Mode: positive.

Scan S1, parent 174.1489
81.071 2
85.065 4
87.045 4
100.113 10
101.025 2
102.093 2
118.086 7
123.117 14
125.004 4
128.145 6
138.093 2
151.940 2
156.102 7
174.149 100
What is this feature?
Likely formula C9H19NO2 ([M+H]+, ion C9H20NO2+). Retention 0.6 min.

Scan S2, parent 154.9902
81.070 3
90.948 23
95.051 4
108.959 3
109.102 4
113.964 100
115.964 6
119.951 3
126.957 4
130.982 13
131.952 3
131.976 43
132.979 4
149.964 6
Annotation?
Likely inorganic or metal-containing ion. Retention 0.6 min.

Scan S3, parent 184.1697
84.081 3
102.092 100 C5H12NO+ loss of C6H10
103.095 6
116.972 2
117.980 4
184.170 20 C11H22NO+ precursor
Best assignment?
Likely formula C11H21NO ([M+H]+, ion C11H22NO+). Retention 0.6 min.

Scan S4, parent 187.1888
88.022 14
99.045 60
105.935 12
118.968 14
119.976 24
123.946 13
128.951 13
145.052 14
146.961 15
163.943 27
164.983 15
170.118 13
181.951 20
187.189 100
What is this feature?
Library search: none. No formula scored well. Retention 0.6 min.

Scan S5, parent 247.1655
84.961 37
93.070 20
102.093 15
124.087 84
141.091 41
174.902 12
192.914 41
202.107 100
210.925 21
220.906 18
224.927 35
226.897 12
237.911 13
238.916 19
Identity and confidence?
Ion formula probably C11H23N2O4+. This ion alone may not settle the call. Retention 0.6 min.

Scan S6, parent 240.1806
89.060 42 C4H9O2+
90.064 3
107.072 4
133.086 29
151.099 4
177.112 6 C8H17O4+ loss of C2H9NO
194.947 5
195.123 100 C8H19O5+ loss of C2H7N
196.126 9
217.959 5
Annotation?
[M+NH4]+ of C10H22O5, probably 3,6,9,12-Tetraoxatetradecan-1-ol, CCOCCOCCOCCOCCO. Class: Organooxygen compounds. Retention 0.7 min.
Ranked candidates for C10H22O5 [M+NH4]+: 3,6,9,12-Tetraoxatetradecan-1-ol, CCOCCOCCOCCOCCO, p=73%; none of these, p=27%

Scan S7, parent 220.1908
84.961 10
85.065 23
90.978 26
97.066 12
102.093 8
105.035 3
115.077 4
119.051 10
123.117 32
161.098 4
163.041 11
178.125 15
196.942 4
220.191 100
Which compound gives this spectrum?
Ion formula probably C11H26NO3+. A better scan would help confirm this. Retention 0.7 min.

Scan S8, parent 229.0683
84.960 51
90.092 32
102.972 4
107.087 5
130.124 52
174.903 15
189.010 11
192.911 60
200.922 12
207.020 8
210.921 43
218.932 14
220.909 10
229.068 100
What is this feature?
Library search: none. No formula scored well. Retention 0.7 min.

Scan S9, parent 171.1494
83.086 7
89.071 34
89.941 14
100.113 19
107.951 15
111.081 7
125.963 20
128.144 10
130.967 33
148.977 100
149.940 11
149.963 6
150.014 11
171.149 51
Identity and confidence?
Ion formula probably C9H19N2O+. Some main peaks are unassigned, so the spectrum may be mixed. Retention 0.7 min.

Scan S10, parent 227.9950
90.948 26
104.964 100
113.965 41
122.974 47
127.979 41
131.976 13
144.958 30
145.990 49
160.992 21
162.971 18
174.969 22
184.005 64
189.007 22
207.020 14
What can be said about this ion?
Likely inorganic or metal-containing ion. Retention 0.7 min.

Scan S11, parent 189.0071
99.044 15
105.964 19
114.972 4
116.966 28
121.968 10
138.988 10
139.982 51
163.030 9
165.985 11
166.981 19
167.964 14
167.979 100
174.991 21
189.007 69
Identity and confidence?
Likely inorganic or metal-containing ion. Retention 0.7 min.

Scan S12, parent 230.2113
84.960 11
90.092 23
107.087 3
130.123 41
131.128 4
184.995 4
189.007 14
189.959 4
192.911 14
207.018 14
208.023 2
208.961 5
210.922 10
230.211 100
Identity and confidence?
Likely formula C13H27NO2 ([M+H]+, ion C13H28NO2+). Retention 0.7 min.

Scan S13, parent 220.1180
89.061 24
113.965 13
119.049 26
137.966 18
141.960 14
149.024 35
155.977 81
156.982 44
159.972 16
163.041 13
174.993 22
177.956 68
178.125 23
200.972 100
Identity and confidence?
Composition C9H18NO5+; not identified further. A better scan would help confirm this. Some main peaks are unassigned, so the spectrum may be mixed. Retention 0.7 min.

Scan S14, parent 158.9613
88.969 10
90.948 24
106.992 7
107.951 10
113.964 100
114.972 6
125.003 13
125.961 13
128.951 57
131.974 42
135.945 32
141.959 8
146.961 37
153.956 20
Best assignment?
Likely inorganic or metal-containing ion. Retention 0.7 min.

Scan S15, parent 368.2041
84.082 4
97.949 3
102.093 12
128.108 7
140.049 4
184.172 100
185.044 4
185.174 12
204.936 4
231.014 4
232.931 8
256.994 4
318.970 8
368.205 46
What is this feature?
Composition C17H31NNaO6+; not identified further. This ion alone may not settle the call. Some main peaks are unassigned, so the spectrum may be mixed. Retention 0.8 min.

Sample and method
Listed for the study as a whole: Homo sapiens, environmental samples
Acquired on: Orbitrap (Q-Exactive)
Preparation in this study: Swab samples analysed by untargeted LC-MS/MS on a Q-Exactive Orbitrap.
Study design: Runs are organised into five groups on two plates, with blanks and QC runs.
Sample metadata: material: swab
